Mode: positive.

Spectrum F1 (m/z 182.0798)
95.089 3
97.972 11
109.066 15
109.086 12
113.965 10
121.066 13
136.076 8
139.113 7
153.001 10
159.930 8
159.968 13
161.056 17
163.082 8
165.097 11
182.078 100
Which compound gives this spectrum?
Tentative composition C7H13NNaO3+. Another ion of the same compound would help confirm this. Observed at 136 s.

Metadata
Organism or sample type: Homo sapiens
Mass spectrometer: maXis
Material: skin swab
Method: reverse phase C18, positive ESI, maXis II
Treatment: decomposition of donor body outdoors
Extract: 80% methanol
Clinical group: deceased
Data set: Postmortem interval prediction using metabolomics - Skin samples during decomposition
